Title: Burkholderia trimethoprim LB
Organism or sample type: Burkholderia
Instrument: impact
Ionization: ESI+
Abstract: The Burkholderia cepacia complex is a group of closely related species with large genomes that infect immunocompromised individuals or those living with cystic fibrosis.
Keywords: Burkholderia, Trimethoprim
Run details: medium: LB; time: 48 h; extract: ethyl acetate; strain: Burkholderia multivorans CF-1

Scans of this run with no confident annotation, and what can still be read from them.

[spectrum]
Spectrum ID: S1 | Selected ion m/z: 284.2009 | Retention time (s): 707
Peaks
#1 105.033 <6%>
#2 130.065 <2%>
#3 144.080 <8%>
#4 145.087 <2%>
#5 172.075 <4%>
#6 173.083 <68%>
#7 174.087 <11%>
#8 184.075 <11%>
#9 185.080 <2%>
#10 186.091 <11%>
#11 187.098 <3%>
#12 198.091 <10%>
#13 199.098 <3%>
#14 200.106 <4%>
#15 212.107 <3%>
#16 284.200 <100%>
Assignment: Tentatively 3-methyl-2-[(E)-non-2-enyl]-1H-quinolin-4-one, CCCCCCC=CCc1[nH]c2ccccc2c(=O)c1C (C19H25NO, [M+H]+). Likely class: Quinolines and derivatives.
Candidates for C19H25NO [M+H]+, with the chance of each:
3-methyl-2-[(E)-non-2-enyl]-1H-quinolin-4-one, CCCCCCC=CCc1[nH]c2ccccc2c(=O)c1C 0.62
2-methyl-3-[(Z)-non-2-enyl]-1H-quinolin-4-one, CCCCCCC=CCc1c(C)[nH]c2ccccc2c1=O 0.06
other 0.32
Peaks:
105.033 C7H5O+
144.080 C10H10N+
172.075 C11H10NO+
173.083 C11H11NO+•
184.075 C12H10NO+
186.091 C12H12NO+ loss of C7H14
198.091 C13H12NO+ loss of C6H14
200.106 C13H14NO+ loss of C6H12
212.107 C14H14NO+ loss of C5H12
284.200 precursor

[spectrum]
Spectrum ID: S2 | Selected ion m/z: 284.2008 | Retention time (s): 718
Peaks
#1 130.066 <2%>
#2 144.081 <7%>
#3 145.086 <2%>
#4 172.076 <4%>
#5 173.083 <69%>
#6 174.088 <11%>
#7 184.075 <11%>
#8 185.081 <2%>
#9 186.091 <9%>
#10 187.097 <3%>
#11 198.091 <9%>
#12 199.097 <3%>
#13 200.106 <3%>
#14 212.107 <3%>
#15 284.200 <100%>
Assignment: Tentatively 3-methyl-2-[(E)-non-2-enyl]-1H-quinolin-4-one, CCCCCCC=CCc1[nH]c2ccccc2c(=O)c1C (C19H25NO, [M+H]+). Likely class: Quinolines and derivatives.
Candidates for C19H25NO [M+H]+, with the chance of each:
3-methyl-2-[(E)-non-2-enyl]-1H-quinolin-4-one, CCCCCCC=CCc1[nH]c2ccccc2c(=O)c1C 0.62
2-methyl-3-[(Z)-non-2-enyl]-1H-quinolin-4-one, CCCCCCC=CCc1c(C)[nH]c2ccccc2c1=O 0.06
other 0.32
Peaks:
144.081 C10H10N+
172.076 C11H10NO+
173.083 C11H11NO+•
184.075 C12H10NO+
186.091 C12H12NO+ loss of C7H14
198.091 C13H12NO+ loss of C6H14
200.106 C13H14NO+ loss of C6H12
212.107 C14H14NO+ loss of C5H12
284.200 precursor

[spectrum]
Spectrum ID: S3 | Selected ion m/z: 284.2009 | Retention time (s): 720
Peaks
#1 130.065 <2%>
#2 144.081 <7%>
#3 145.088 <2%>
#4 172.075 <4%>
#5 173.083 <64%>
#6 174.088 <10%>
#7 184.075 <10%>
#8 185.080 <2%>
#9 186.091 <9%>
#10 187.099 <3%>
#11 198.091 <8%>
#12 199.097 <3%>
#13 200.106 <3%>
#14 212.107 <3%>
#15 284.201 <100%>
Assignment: Tentatively 3-methyl-2-[(E)-non-2-enyl]-1H-quinolin-4-one, CCCCCCC=CCc1[nH]c2ccccc2c(=O)c1C (C19H25NO, [M+H]+). Likely class: Quinolines and derivatives.
Candidates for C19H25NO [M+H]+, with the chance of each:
3-methyl-2-[(E)-non-2-enyl]-1H-quinolin-4-one, CCCCCCC=CCc1[nH]c2ccccc2c(=O)c1C 0.62
2-methyl-3-[(Z)-non-2-enyl]-1H-quinolin-4-one, CCCCCCC=CCc1c(C)[nH]c2ccccc2c1=O 0.06
other 0.32
Peaks:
144.081 C10H10N+
172.075 C11H10NO+
173.083 C11H11NO+•
184.075 C12H10NO+
186.091 C12H12NO+ loss of C7H14
198.091 C13H12NO+ loss of C6H14
200.106 C13H14NO+ loss of C6H12
212.107 C14H14NO+ loss of C5H12
284.201 precursor

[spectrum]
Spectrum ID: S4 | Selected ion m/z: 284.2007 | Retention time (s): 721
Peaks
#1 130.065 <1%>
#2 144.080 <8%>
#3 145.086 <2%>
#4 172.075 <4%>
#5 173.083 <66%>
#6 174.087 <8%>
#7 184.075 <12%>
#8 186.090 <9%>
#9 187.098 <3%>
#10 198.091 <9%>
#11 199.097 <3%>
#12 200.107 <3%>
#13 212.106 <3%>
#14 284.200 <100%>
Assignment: Tentatively 3-methyl-2-[(E)-non-2-enyl]-1H-quinolin-4-one, CCCCCCC=CCc1[nH]c2ccccc2c(=O)c1C (C19H25NO, [M+H]+). Likely class: Quinolines and derivatives.
Candidates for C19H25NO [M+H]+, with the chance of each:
3-methyl-2-[(E)-non-2-enyl]-1H-quinolin-4-one, CCCCCCC=CCc1[nH]c2ccccc2c(=O)c1C 0.62
2-methyl-3-[(Z)-non-2-enyl]-1H-quinolin-4-one, CCCCCCC=CCc1c(C)[nH]c2ccccc2c1=O 0.06
other 0.32
Peaks:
144.080 C10H10N+
172.075 C11H10NO+
173.083 C11H11NO+•
184.075 C12H10NO+
186.090 C12H12NO+ loss of C7H14
198.091 C13H12NO+ loss of C6H14
200.107 C13H14NO+ loss of C6H12
212.106 C14H14NO+ loss of C5H12
284.200 precursor

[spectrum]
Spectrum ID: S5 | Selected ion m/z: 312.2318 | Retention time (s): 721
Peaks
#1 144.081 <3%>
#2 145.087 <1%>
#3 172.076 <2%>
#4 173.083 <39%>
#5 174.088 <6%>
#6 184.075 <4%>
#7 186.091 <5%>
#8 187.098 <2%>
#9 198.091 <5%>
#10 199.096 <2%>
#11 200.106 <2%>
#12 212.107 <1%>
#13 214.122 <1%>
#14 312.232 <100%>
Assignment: Tentatively CCCCCCCCC=CCc1[nH]c2ccccc2c(=O)c1C or a related isomer (C21H29NO, [M+H]+). Likely class: Quinolines and derivatives.
Candidates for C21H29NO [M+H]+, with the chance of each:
CCCCCCCCC=CCc1[nH]c2ccccc2c(=O)c1C 0.56
CCCCCCCC=CCCc1cc(=O)c2ccccc2n1C (in silico) 0.04
other 0.40
Peaks:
144.081 C10H10N+
172.076 C11H10NO+
173.083 C11H11NO+•
184.075 C12H10NO+
186.091 C12H12NO+
198.091 C13H12NO+
200.106 C13H14NO+
312.232 precursor

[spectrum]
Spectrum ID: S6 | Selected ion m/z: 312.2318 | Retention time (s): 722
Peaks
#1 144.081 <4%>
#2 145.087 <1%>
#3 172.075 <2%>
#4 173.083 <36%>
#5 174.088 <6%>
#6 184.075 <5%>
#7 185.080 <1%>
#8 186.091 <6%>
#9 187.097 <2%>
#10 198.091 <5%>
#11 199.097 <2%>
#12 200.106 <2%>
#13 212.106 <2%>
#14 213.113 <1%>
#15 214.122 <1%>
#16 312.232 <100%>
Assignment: Tentatively CCCCCCCCC=CCc1[nH]c2ccccc2c(=O)c1C or a related isomer (C21H29NO, [M+H]+). Likely class: Quinolines and derivatives.
Candidates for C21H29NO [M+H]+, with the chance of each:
CCCCCCCCC=CCc1[nH]c2ccccc2c(=O)c1C 0.56
CCCCCCCC=CCCc1cc(=O)c2ccccc2n1C (in silico) 0.04
other 0.40
Peaks:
144.081 C10H10N+
172.075 C11H10NO+
173.083 C11H11NO+•
184.075 C12H10NO+
186.091 C12H12NO+
198.091 C13H12NO+
200.106 C13H14NO+
212.106 C14H14NO+
312.232 precursor

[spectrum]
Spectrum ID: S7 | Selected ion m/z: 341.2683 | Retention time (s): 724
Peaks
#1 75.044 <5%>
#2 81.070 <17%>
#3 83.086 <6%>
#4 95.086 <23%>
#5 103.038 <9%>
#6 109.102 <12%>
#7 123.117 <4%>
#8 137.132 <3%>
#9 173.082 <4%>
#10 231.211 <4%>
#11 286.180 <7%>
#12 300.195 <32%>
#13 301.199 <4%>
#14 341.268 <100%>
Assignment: The ion is C20H37O4+.
Candidates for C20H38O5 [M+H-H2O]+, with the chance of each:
(2-formyloxy-3-hydroxypropyl) hexadecanoate, CCCCCCCCCCCCCCCC(=O)OCC(CO)OC=O 0.07
(3-formyloxy-2-hydroxypropyl) hexadecanoate, CCCCCCCCCCCCCCCC(=O)OCC(O)COC=O 0.03
other 0.90
Peaks:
75.044 C3H7O2+
81.070 C6H9+
83.086 C6H11+
95.086 C7H11+
103.038 C4H7O3+
109.102 C8H13+
123.117 C9H15+
137.132 C10H17+
231.211 C17H27+
341.268 precursor

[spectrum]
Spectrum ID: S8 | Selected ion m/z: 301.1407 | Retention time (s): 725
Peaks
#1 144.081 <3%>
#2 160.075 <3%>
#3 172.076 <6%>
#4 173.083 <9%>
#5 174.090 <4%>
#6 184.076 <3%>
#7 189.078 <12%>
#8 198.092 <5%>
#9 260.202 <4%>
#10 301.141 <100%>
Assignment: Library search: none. No confident formula. By mass alone: 144.081 C10H10N+.

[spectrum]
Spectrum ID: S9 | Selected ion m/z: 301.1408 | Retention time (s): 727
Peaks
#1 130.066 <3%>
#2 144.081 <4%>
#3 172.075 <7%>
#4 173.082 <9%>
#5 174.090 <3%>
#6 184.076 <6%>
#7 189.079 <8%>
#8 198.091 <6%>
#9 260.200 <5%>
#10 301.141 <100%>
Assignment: Likely calcium adduct ion: CaC10H26N2O4Na+.

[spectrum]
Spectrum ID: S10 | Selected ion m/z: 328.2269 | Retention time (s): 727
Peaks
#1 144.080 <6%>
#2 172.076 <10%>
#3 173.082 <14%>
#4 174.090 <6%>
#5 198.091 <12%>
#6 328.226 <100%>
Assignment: Ion formula probably C21H30NO2+. Likely class: Quinolines and derivatives.
Peaks:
144.080 C10H10N+
172.076 C11H10NO+
173.082 C11H11NO+•
198.091 C13H12NO+
328.226 precursor

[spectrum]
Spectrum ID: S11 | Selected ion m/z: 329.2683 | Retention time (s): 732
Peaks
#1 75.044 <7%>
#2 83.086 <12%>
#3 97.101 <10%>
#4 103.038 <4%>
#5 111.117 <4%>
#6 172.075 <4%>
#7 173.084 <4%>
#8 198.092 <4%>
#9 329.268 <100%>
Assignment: The ion is C19H37O4+. This scan alone may not settle the call.
Peaks:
75.044 C3H7O2+
83.086 C6H11+
97.101 C7H13+
103.038 C4H7O3+
111.117 C8H15+
329.268 precursor

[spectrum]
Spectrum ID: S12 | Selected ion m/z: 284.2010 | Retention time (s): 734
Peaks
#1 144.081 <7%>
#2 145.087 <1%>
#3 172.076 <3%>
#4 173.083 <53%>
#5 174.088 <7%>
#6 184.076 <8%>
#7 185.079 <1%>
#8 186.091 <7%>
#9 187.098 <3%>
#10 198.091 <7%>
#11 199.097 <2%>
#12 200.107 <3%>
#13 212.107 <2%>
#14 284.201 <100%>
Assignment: Tentatively 3-methyl-2-[(E)-non-2-enyl]-1H-quinolin-4-one, CCCCCCC=CCc1[nH]c2ccccc2c(=O)c1C (C19H25NO, [M+H]+). Likely class: Quinolines and derivatives.
Candidates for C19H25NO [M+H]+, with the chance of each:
3-methyl-2-[(E)-non-2-enyl]-1H-quinolin-4-one, CCCCCCC=CCc1[nH]c2ccccc2c(=O)c1C 0.62
2-methyl-3-[(Z)-non-2-enyl]-1H-quinolin-4-one, CCCCCCC=CCc1c(C)[nH]c2ccccc2c1=O 0.06
other 0.32
Peaks:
144.081 C10H10N+
172.076 C11H10NO+
173.083 C11H11NO+•
184.076 C12H10NO+
186.091 C12H12NO+ loss of C7H14
198.091 C13H12NO+ loss of C6H14
200.107 C13H14NO+ loss of C6H12
212.107 C14H14NO+ loss of C5H12
284.201 precursor

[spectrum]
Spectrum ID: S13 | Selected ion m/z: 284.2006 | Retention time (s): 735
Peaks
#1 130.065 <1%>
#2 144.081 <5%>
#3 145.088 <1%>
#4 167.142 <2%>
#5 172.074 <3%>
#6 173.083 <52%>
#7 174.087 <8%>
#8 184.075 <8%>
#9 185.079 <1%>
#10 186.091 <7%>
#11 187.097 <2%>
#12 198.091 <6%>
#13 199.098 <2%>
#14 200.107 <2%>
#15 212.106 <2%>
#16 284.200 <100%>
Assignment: Tentatively 3-methyl-2-[(E)-non-2-enyl]-1H-quinolin-4-one, CCCCCCC=CCc1[nH]c2ccccc2c(=O)c1C (C19H25NO, [M+H]+). Likely class: Quinolines and derivatives.
Candidates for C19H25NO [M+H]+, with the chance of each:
3-methyl-2-[(E)-non-2-enyl]-1H-quinolin-4-one, CCCCCCC=CCc1[nH]c2ccccc2c(=O)c1C 0.62
2-methyl-3-[(Z)-non-2-enyl]-1H-quinolin-4-one, CCCCCCC=CCc1c(C)[nH]c2ccccc2c1=O 0.06
other 0.32
Peaks:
144.081 C10H10N+
172.074 C11H10NO+
173.083 C11H11NO+•
184.075 C12H10NO+
186.091 C12H12NO+ loss of C7H14
198.091 C13H12NO+ loss of C6H14
284.200 precursor

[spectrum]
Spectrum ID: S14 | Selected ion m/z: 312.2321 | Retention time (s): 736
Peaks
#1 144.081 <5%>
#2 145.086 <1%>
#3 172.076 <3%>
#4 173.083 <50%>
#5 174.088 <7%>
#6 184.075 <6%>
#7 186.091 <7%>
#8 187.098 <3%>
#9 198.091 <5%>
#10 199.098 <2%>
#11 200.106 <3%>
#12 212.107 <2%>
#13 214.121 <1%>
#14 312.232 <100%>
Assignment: Tentatively CCCCCCCCC=CCc1[nH]c2ccccc2c(=O)c1C or a related isomer (C21H29NO, [M+H]+). Likely class: Quinolines and derivatives.
Candidates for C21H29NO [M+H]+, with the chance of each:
CCCCCCCCC=CCc1[nH]c2ccccc2c(=O)c1C 0.56
CCCCCCCC=CCCc1cc(=O)c2ccccc2n1C (in silico) 0.04
other 0.40
Peaks:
144.081 C10H10N+
172.076 C11H10NO+
173.083 C11H11NO+•
184.075 C12H10NO+
186.091 C12H12NO+
198.091 C13H12NO+
200.106 C13H14NO+
312.232 precursor

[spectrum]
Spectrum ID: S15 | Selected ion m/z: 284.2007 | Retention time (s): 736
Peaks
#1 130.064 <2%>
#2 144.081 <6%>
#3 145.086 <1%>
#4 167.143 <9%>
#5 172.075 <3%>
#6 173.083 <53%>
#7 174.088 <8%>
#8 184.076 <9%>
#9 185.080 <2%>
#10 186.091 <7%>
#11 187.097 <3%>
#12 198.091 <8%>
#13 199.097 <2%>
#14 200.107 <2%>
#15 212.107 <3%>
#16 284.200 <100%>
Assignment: Tentatively 3-methyl-2-[(E)-non-2-enyl]-1H-quinolin-4-one, CCCCCCC=CCc1[nH]c2ccccc2c(=O)c1C (C19H25NO, [M+H]+). Likely class: Quinolines and derivatives.
Candidates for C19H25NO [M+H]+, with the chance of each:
3-methyl-2-[(E)-non-2-enyl]-1H-quinolin-4-one, CCCCCCC=CCc1[nH]c2ccccc2c(=O)c1C 0.62
2-methyl-3-[(Z)-non-2-enyl]-1H-quinolin-4-one, CCCCCCC=CCc1c(C)[nH]c2ccccc2c1=O 0.06
other 0.32
Peaks:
144.081 C10H10N+
167.143 C11H19O+
172.075 C11H10NO+
173.083 C11H11NO+•
184.076 C12H10NO+
186.091 C12H12NO+ loss of C7H14
198.091 C13H12NO+ loss of C6H14
200.107 C13H14NO+ loss of C6H12
212.107 C14H14NO+ loss of C5H12
284.200 precursor

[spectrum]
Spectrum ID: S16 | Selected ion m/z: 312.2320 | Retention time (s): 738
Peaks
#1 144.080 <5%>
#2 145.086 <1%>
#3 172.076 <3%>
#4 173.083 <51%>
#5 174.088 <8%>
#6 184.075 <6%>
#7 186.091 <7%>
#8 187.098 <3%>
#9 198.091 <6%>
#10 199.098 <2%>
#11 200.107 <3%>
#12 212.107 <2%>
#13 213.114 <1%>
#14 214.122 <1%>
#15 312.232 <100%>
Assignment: Tentatively CCCCCCCCC=CCc1[nH]c2ccccc2c(=O)c1C or a related isomer (C21H29NO, [M+H]+). Likely class: Quinolines and derivatives.
Candidates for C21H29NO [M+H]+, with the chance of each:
CCCCCCCCC=CCc1[nH]c2ccccc2c(=O)c1C 0.56
CCCCCCCC=CCCc1cc(=O)c2ccccc2n1C (in silico) 0.04
other 0.40
Peaks:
144.080 C10H10N+
172.076 C11H10NO+
173.083 C11H11NO+•
184.075 C12H10NO+
186.091 C12H12NO+
198.091 C13H12NO+
200.107 C13H14NO+
212.107 C14H14NO+
312.232 precursor
